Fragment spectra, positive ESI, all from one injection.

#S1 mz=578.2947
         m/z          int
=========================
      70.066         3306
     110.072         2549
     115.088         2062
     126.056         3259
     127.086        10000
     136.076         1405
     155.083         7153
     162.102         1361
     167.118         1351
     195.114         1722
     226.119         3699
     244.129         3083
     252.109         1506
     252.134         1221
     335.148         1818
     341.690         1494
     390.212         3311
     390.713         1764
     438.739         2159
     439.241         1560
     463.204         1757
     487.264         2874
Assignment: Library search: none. Formula: undetermined. Fragments with one fitting formula: 162.102 C9H12N3+, 136.076 C8H10NO+, 126.056 C6H8NO2+, 115.088 C5H11N2O+, 70.066 C4H8N+. Commonly read as 70.066 (proline immonium), though other structures fit. Retention time: 154 s.

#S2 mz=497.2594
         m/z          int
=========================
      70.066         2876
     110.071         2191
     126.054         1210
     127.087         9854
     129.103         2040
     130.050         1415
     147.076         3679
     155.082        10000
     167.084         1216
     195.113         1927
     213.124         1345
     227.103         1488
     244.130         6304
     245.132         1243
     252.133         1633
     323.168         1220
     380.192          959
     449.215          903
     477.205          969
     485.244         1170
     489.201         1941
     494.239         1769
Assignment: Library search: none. Formula: undetermined. Fragments with one fitting formula: 147.076 C5H11N2O3+, 130.050 C5H8NO3+, 129.103 C6H13N2O+, 110.071 C5H8N3+, 70.066 C4H8N+. Commonly read as 110.071 (histidine immonium), 70.066 (proline immonium), though other structures fit. Retention time: 154 s.

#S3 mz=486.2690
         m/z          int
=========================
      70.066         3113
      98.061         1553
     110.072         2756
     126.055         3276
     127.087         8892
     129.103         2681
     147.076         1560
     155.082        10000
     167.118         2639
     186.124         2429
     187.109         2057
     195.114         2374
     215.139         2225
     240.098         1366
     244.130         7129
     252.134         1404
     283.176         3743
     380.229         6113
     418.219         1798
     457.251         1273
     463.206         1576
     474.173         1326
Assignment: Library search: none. Formula: undetermined. Fragments with one fitting formula: 147.076 C5H11N2O3+, 129.103 C6H13N2O+, 126.055 C6H8NO2+, 110.072 C5H8N3+, 98.061 C5H8NO+, 70.066 C4H8N+. Commonly read as 110.072 (histidine immonium), 70.066 (proline immonium), though other structures fit. Retention time: 155 s.

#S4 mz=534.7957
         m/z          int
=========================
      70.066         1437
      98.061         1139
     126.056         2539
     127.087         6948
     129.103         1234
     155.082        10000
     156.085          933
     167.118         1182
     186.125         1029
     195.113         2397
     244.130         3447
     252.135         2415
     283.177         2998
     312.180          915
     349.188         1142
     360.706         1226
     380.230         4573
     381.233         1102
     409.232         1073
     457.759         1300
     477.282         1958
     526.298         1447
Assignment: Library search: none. Formula: undetermined. Fragments with one fitting formula: 155.082 C7H11N2O2+, 127.087 C6H11N2O+, 126.056 C6H8NO2+, 98.061 C5H8NO+, 70.066 C4H8N+. Retention time: 156 s.

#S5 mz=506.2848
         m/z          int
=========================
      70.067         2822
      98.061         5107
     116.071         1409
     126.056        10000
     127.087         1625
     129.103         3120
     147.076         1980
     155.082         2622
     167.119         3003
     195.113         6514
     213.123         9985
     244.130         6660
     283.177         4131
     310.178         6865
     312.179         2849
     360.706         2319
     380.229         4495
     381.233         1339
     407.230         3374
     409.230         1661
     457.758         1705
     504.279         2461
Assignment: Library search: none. Formula: undetermined. Fragments with one fitting formula: 167.119 C9H15N2O+, 147.076 C5H11N2O3+, 129.103 C6H13N2O+, 126.056 C6H8NO2+, 116.071 C5H10NO2+, 98.061 C5H8NO+. Retention time: 157 s.

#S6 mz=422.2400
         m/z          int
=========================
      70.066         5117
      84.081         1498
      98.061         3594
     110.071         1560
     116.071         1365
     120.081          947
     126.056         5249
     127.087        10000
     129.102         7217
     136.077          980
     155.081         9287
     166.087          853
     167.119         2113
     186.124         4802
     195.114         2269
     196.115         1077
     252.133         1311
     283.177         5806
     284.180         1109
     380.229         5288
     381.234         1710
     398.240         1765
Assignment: Ion formula probably C20H32N5O5+. This ion alone may not settle the call. Retention time: 158 s.
Peak assignments: m/z 380.229 C18H30N5O4+ (loss of C2H2O) | m/z 283.177 C13H23N4O3+ (loss of C7H9NO2) | m/z 195.114 C10H15N2O2+ | m/z 186.124 C8H16N3O2+ | m/z 167.119 C9H15N2O+ | m/z 166.087 C9H12NO2+ | m/z 155.081 C7H11N2O2+ | m/z 136.077 C8H10NO+ | m/z 129.102 C6H13N2O+ | m/z 127.087 C6H11N2O+ | m/z 126.056 C6H8NO2+ | m/z 120.081 C8H10N+ | m/z 116.071 C5H10NO2+ | m/z 110.071 C5H8N3+ | m/z 98.061 C5H8NO+ | m/z 84.081 C5H10N+ | m/z 70.066 C4H8N+

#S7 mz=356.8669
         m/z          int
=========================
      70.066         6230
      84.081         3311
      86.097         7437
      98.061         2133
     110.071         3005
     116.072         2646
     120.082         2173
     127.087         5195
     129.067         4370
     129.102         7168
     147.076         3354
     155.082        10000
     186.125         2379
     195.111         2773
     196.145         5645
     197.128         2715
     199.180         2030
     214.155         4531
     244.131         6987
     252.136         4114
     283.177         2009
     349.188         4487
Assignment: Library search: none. Formula: undetermined. Fragments with one fitting formula: 147.076 C5H11N2O3+, 127.087 C6H11N2O+, 120.082 C8H10N+, 110.071 C5H8N3+, 86.097 C5H12N+, 84.081 C5H10N+, 70.066 C4H8N+. Commonly read as 120.082 (phenylalanine immonium), 110.071 (histidine immonium), 86.097 (leucine or isoleucine immonium), though other structures fit. Retention time: 159 s.

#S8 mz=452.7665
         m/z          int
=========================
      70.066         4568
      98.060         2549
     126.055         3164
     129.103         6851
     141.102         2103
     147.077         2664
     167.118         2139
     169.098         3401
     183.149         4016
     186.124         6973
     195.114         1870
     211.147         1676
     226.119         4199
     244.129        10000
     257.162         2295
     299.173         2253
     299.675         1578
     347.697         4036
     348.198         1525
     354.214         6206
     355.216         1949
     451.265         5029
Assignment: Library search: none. Formula: undetermined. Fragments with one fitting formula: 129.103 C6H13N2O+, 126.055 C6H8NO2+, 70.066 C4H8N+. Commonly read as 70.066 (proline immonium), though other structures fit. Retention time: 160 s.

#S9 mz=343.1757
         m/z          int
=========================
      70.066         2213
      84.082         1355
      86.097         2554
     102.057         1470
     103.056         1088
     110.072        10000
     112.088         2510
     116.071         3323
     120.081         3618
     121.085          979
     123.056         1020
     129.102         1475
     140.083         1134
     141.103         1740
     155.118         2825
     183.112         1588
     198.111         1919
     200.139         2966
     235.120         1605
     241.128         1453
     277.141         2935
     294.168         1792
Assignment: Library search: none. Formula: undetermined. Fragments with one fitting formula: 120.081 C8H10N+, 116.071 C5H10NO2+, 86.097 C5H12N+, 70.066 C4H8N+. Commonly read as 120.081 (phenylalanine immonium), 86.097 (leucine or isoleucine immonium), 70.066 (proline immonium), though other structures fit. Retention time: 160 s.

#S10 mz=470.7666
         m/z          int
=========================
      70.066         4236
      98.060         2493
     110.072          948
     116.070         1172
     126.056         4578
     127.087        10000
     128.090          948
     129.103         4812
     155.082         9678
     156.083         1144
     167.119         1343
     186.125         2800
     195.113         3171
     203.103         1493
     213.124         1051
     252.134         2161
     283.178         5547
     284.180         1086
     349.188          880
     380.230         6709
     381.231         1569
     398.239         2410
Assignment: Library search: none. Formula: undetermined. Fragments with one fitting formula: 167.119 C9H15N2O+, 129.103 C6H13N2O+, 127.087 C6H11N2O+, 126.056 C6H8NO2+, 116.070 C5H10NO2+, 70.066 C4H8N+. Commonly read as 70.066 (proline immonium), though other structures fit. Retention time: 161 s.

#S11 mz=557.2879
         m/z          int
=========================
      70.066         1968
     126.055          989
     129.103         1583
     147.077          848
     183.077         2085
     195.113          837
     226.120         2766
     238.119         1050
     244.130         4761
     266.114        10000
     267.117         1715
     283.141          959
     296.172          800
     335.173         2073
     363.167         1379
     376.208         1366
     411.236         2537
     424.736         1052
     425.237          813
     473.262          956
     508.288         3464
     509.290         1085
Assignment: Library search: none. Formula: undetermined. Fragments with one fitting formula: 129.103 C6H13N2O+, 126.055 C6H8NO2+, 70.066 C4H8N+. Commonly read as 70.066 (proline immonium), though other structures fit. Retention time: 161 s.

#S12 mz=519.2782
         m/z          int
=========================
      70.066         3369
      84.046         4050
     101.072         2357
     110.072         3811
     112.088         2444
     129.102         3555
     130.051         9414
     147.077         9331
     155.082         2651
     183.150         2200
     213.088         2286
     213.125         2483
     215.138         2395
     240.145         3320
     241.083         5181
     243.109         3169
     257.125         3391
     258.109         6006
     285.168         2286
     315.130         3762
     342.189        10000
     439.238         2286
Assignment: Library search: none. Formula: undetermined. Fragments with one fitting formula: 147.077 C5H11N2O3+, 130.051 C5H8NO3+, 101.072 C4H9N2O+. Retention time: 162 s.

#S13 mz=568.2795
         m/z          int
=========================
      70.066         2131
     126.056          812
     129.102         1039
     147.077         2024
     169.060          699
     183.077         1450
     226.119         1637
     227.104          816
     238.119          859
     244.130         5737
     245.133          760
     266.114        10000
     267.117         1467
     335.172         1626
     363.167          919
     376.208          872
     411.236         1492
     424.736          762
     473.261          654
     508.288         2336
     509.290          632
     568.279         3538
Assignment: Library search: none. Formula: undetermined. Fragments with one fitting formula: 147.077 C5H11N2O3+, 126.056 C6H8NO2+, 70.066 C4H8N+. Commonly read as 70.066 (proline immonium), though other structures fit. Retention time: 163 s.

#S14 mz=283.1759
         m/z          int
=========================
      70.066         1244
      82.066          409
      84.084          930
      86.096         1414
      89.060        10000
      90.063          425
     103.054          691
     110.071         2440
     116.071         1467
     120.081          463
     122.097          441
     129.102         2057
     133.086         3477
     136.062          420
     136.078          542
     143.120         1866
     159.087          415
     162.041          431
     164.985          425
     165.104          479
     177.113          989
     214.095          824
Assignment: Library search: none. Candidate ion formulas, none certain: C13H23N4O3+, score 0.30. Fragments with one fitting formula: 116.071 C5H10NO2+, 110.071 C5H8N3+, 103.054 C8H7+, 89.060 C4H9O2+, 86.096 C5H12N+, 70.066 C4H8N+. Commonly read as 110.071 (histidine immonium), 89.060 (polyethylene glycol unit), though other structures fit. Retention time: 165 s.

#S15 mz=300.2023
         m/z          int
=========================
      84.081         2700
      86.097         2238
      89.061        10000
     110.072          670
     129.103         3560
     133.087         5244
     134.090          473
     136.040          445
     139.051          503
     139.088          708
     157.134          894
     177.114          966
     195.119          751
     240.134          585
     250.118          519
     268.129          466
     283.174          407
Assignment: Ion formula probably C12H30NO7+. A better scan would help confirm this. Retention time: 165 s.
Peak assignments: m/z 133.087 C6H13O3+ (loss of C6H17NO4) | m/z 89.061 C4H9O2+

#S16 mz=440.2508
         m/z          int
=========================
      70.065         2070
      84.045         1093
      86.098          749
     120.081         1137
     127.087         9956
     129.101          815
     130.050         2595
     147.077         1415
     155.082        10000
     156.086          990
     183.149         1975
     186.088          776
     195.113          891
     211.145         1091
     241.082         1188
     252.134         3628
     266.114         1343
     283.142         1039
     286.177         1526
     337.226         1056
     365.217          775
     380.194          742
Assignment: Ion formula probably C20H34N5O6+. The call may need more than this one scan. Retention time: 166 s.
Peak assignments: m/z 380.194 C17H26N5O5+ (loss of C3H8O) | m/z 286.177 C13H24N3O4+ (loss of C7H10N2O2) | m/z 266.114 C12H16N3O4+ (loss of C8H18N2O2) | m/z 252.134 C12H18N3O3+ (loss of C8H16N2O3) | m/z 241.082 C10H13N2O5+ (loss of C10H21N3O) | m/z 211.145 C11H19N2O2+ | m/z 195.113 C10H15N2O2+ | m/z 186.088 C7H12N3O3+ | m/z 183.149 C10H19N2O+ | m/z 155.082 C7H11N2O2+ | m/z 147.077 C5H11N2O3+ | m/z 130.050 C5H8NO3+ | m/z 127.087 C6H11N2O+ | m/z 120.081 C8H10N+ | m/z 84.045 C4H6NO+ | m/z 70.065 C4H8N+
Candidates for C20H33N5O6 [M+H]+, with the chance of each: CC(NC(=O)C1CCCN1C(=O)CNC(=O)C(NC(=O)C1CCCN1)C(C)C)C(=O)O (in silico): 10% | not listed: 90%

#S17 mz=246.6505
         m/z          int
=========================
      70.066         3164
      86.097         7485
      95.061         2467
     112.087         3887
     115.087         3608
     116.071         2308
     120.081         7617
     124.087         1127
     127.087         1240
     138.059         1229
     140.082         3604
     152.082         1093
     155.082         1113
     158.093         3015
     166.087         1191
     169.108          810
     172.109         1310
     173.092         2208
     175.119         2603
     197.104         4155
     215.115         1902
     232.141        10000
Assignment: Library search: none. Formula: undetermined. Retention time: 168 s.

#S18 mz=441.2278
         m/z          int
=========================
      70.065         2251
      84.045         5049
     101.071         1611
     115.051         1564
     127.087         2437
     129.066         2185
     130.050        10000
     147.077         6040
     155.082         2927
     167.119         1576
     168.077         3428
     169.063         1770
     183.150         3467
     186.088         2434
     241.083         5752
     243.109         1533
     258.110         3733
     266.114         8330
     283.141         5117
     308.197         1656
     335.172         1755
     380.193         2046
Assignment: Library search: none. Candidate ion formulas, none certain: C19H33N6O4S+, score 0.09. Fragments with one fitting formula: 168.077 C7H10N3O2+, 167.119 C9H15N2O+, 155.082 C7H11N2O2+, 147.077 C5H11N2O3+, 130.050 C5H8NO3+, 129.066 C5H9N2O2+, 127.087 C6H11N2O+, 101.071 C4H9N2O+, 84.045 C4H6NO+, 70.065 C4H8N+. Commonly read as 84.045 (glutamate or glutamine fragment), 70.065 (proline immonium), though other structures fit. Retention time: 168 s.

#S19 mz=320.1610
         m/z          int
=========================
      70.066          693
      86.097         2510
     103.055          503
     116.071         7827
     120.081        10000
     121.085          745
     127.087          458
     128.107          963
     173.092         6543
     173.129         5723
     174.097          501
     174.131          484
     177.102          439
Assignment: [M+H]+ of C16H21N3O4; probably Phe-Gly-Pro, NC(Cc1ccccc1)C(=O)NCC(=O)N1CCCC1C(=O)O or a near isomer. Class: Carboxylic acids and derivatives. Retention time: 169 s.
Peak assignments: m/z 177.102 C10H13N2O+ (loss of C6H9NO3) | m/z 173.129 C8H17N2O2+ (loss of C8H5NO2) | m/z 173.092 C7H13N2O3+ (loss of C9H9NO) | m/z 128.107 C7H14NO+ (loss of C9H8N2O3) | m/z 127.087 C6H11N2O+ (loss of C10H11NO3) | m/z 120.081 C8H10N+ | m/z 116.071 C5H10NO2+ | m/z 103.055 C8H7+ | m/z 86.097 C5H12N+
Candidates for C16H21N3O4 [M+H]+, with the chance of each: Phe-Gly-Pro, NC(Cc1ccccc1)C(=O)NCC(=O)N1CCCC1C(=O)O: 73% | not listed: 27%

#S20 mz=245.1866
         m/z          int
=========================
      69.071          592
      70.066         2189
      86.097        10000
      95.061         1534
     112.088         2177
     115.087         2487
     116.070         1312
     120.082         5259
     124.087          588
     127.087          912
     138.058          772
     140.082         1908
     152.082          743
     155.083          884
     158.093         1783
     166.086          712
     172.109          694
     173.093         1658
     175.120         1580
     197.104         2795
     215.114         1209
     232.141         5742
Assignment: Ion formula probably C12H25N2O3+. Class: Carboxylic acids and derivatives. Retention time: 169 s.
Peak assignments: m/z 173.093 C7H13N2O3+ (loss of C5H12) | m/z 127.087 C6H11N2O+ (loss of C6H14O2) | m/z 120.082 C8H10N+ (loss of C4H15NO3) | m/z 116.070 C5H10NO2+ (loss of C7H15NO) | m/z 115.087 C5H11N2O+ (loss of C7H14O2) | m/z 95.061 C5H7N2+ (loss of C7H18O3) | m/z 86.097 C5H12N+ (loss of C7H13NO3) | m/z 70.066 C4H8N+ (loss of C8H17NO3) | m/z 69.071 C5H9+ (loss of C7H16N2O3)

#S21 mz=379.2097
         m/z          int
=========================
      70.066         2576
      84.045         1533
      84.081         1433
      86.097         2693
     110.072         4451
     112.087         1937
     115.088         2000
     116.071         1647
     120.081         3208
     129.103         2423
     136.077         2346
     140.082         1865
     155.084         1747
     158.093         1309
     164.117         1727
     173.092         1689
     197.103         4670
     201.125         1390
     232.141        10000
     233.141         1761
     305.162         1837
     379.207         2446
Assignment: Ion C17H27N6O4+, likely [M+H]+ of C17H26N6O4; structure open. Retention time: 170 s.
Peak assignments: m/z 379.207 precursor | m/z 305.162 C15H21N4O3+ (loss of C2H6N2O) | m/z 233.141 C12H17N4O+ (loss of C5H10N2O3) | m/z 232.141 C8H18N5O3+ (loss of C9H9NO) | m/z 197.103 C8H13N4O2+ (loss of C9H14N2O2) | m/z 173.092 C7H13N2O3+ | m/z 158.093 C6H12N3O2+ | m/z 140.082 C6H10N3O+ | m/z 129.103 C6H13N2O+ | m/z 120.081 C8H10N+ | m/z 116.071 C5H10NO2+ | m/z 115.088 C5H11N2O+ | m/z 112.087 C5H10N3+ | m/z 110.072 C5H8N3+ | m/z 86.097 C5H12N+ | m/z 84.081 C5H10N+ | m/z 84.045 C4H6NO+ | m/z 70.066 C4H8N+
Candidates for C17H26N6O4 [M+H]+, with the chance of each: Arg-Gly-Phe, NC(N)=NCCCC(N)C(=O)NCC(=O)NC(Cc1ccccc1)C(=O)O: 20% | Gly-Phe-Arg, NCC(=O)NC(Cc1ccccc1)C(=O)NC(CCCN=C(N)N)C(=O)O: 19% | Phe-Gly-Arg, NC(N)=NCCCC(NC(=O)CNC(=O)C(N)Cc1ccccc1)C(=O)O: 17% | Phe-Arg-Gly, NC(N)=NCCCC(NC(=O)C(N)Cc1ccccc1)C(=O)NCC(=O)O: 9% | Gly-Arg-Phe, NCC(=O)NC(CCCN=C(N)N)C(=O)NC(Cc1ccccc1)C(=O)O: 5% | not listed: 30%

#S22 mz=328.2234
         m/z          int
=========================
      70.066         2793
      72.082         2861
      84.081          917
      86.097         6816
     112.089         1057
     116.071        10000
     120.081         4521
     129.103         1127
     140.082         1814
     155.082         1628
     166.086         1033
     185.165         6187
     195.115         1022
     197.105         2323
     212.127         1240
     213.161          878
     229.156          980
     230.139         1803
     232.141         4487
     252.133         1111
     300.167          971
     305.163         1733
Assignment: Ion C16H30N3O4+, likely [M+H]+ of C16H29N3O4; structure open. Retention time: 171 s.
Peak assignments: m/z 230.139 C11H20NO4+ (loss of C5H10N2) | m/z 229.156 C11H21N2O3+ (loss of C5H9NO) | m/z 213.161 C11H21N2O2+ (loss of C5H9NO2) | m/z 197.105 C10H15NO3+• | m/z 185.165 C10H21N2O+ (loss of C6H9NO3) | m/z 166.086 C9H12NO2+ (loss of C7H18N2O2) | m/z 155.082 C7H11N2O2+ (loss of C9H19NO2) | m/z 140.082 C6H10N3O+ (loss of C10H20O3) | m/z 129.103 C6H13N2O+ (loss of C10H17NO3) | m/z 120.081 C8H10N+ | m/z 116.071 C5H10NO2+ | m/z 86.097 C5H12N+ | m/z 84.081 C5H10N+ | m/z 70.066 C4H8N+
Candidates for C16H29N3O4 [M+H]+, with the chance of each: Leu-Val-Pro, CC(C)CC(N)C(=O)NC(C(=O)N1CCCC1C(=O)O)C(C)C: 16% | Val-Ile-Pro, CCC(C)C(NC(=O)C(N)C(C)C)C(=O)N1CCCC1C(=O)O: 12% | Ile-Val-Pro, CCC(C)C(N)C(=O)NC(C(=O)N1CCCC1C(=O)O)C(C)C: 9% | Val-Leu-Pro, CC(C)CC(NC(=O)C(N)C(C)C)C(=O)N1CCCC1C(=O)O: 7% | CCCC(N)C(=O)NC(C(=O)N1CCCC1C(=O)O)C(C)CC (in silico): 3% | not listed: 53%

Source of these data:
Source: Homo sapiens
Instrument: maXis
Study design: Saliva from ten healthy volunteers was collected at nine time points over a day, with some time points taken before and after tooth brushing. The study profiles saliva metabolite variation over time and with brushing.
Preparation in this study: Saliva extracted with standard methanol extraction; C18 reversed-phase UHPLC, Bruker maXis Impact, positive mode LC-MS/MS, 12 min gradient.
Treatment: before tooth brushing
Time: time point 1
Material: saliva
Extract: methanol
Data set: SEED - Saliva Metabolomics
